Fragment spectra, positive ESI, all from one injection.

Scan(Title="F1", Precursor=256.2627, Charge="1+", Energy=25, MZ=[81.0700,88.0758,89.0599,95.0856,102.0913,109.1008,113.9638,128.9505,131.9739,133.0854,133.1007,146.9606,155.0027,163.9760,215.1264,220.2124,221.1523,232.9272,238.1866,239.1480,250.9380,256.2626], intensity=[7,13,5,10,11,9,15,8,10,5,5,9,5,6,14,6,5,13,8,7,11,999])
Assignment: Likely formula C16H33NO ([M+H]+, ion C16H34NO+). Retention time: 902 s.

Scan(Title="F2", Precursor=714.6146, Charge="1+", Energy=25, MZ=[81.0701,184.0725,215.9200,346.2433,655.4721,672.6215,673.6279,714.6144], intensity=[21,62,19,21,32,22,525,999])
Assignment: Composition C44H85KNO3+; not identified further. This ion alone may not settle the call. Retention time: 903 s.

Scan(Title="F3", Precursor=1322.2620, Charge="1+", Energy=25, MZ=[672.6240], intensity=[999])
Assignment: Composition C84H166N2NaO6+; not identified further. This ion alone may not settle the call. Much of the strong signal is not assigned to this ion. Retention time: 903 s.

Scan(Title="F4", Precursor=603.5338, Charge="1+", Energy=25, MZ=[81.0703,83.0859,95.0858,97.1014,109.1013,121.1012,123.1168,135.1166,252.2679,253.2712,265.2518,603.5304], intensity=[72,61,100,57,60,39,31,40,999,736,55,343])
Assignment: Tentative composition C39H71O4+. The call may need more than this one scan. Much of the strong signal is not assigned to this ion. Retention time: 905 s.

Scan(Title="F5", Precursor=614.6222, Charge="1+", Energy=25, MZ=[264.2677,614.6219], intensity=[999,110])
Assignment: Likely the lipid Cer 42:1;O2 (C42H83NO3, [M+H-2H2O]+). (p = 0.88). Retention time: 905 s.
Assigned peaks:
614.6219 precursor
264.2677 C18H34N+

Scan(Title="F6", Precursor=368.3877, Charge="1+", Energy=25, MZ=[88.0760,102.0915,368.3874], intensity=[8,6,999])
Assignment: Likely formula C24H49NO ([M+H]+, ion C24H50NO+). (p = 0.98). Retention time: 905 s.
Chance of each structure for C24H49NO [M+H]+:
tetracosanamide, CCCCCCCCCCCCCCCCCCCCCCCC(N)=O 7%
4-icosylmorpholine, CCCCCCCCCCCCCCCCCCCCN1CCOCC1 5%
other 88%
Assigned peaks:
368.3874 precursor
102.0915 C5H12NO+
88.0760 C4H10NO+

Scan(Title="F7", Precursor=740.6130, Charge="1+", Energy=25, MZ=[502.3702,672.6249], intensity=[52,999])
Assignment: Tentative formulas, best first: C42H82N3O7+ (72% of fragment height). Retention time: 905 s.

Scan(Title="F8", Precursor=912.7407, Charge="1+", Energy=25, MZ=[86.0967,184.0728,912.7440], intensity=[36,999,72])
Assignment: Tentative composition C53H103NO8P+. Retention time: 906 s.
Assigned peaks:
912.7440 precursor
184.0728 C5H15NO4P+

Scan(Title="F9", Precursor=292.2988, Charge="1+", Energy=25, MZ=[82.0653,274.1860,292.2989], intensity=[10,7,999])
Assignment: Tentative composition C20H38N+. (p = 0.55). Retention time: 907 s.
Assigned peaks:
292.2989 precursor
82.0653 C5H8N+

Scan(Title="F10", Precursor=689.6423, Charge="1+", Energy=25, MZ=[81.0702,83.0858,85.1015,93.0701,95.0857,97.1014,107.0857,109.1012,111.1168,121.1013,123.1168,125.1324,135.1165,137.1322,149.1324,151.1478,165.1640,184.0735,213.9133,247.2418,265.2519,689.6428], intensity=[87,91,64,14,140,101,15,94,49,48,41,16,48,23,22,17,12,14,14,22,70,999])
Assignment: Likely formula C45H86O5 ([M+H-H2O]+, ion C45H85O4+). (p = 0.87) The spectrum may be mixed. Retention time: 908 s.
Assigned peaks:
689.6428 precursor
265.2519 C18H33O+
247.2418 C18H31+
165.1640 C12H21+
151.1478 C11H19+
149.1324 C11H17+
137.1322 C10H17+
135.1165 C10H15+
125.1324 C9H17+
123.1168 C9H15+
121.1013 C9H13+
111.1168 C8H15+
109.1012 C8H13+
107.0857 C8H11+
97.1014 C7H13+
95.0857 C7H11+
93.0701 C7H9+
85.1015 C6H13+
83.0858 C6H11+
81.0702 C6H9+

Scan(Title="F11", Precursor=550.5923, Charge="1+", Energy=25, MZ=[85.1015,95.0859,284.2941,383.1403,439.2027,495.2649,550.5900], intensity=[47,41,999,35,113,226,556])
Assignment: Tentative formulas, best first: C37H76NO+ (65% of fragment height). Retention time: 908 s.

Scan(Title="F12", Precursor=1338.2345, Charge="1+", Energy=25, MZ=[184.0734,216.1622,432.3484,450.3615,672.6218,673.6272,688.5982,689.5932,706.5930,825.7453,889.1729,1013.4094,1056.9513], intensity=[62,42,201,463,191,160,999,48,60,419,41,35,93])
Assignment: Composition C84H166KN2O6+; not identified further. This ion alone may not settle the call. Much of the strong signal is not assigned to this ion. Retention time: 908 s.

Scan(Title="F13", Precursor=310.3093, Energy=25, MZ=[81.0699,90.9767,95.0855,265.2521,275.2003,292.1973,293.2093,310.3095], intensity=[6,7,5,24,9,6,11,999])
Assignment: Tentative composition C20H40NO+. This scan alone may not settle the call. (p = 0.74). Retention time: 909 s.
Assigned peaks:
310.3095 precursor
265.2521 C18H33O+ loss of C2H7N
95.0855 C7H11+
81.0699 C6H9+

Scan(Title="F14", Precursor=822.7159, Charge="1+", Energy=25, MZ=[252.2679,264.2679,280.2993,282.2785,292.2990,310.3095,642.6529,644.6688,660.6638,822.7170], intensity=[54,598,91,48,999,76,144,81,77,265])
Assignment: Composition C50H96NO7+; not identified further. Retention time: 909 s.

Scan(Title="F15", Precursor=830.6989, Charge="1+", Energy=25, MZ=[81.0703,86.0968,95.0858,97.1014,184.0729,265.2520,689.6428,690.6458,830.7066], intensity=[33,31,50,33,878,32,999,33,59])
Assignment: Likely the lipid PC O-40:1 (C48H96NO7P, [M+H]+). This scan alone may not settle the call. (p = 0.82) The spectrum may be mixed. Retention time: 909 s.
Assigned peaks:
830.7066 precursor
689.6428 C45H85O4+
184.0729 C5H15NO4P+
95.0858 C7H11+

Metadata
Species: Homo sapiens
Acquired on: ABI Sciex 6600 TripleTOF
This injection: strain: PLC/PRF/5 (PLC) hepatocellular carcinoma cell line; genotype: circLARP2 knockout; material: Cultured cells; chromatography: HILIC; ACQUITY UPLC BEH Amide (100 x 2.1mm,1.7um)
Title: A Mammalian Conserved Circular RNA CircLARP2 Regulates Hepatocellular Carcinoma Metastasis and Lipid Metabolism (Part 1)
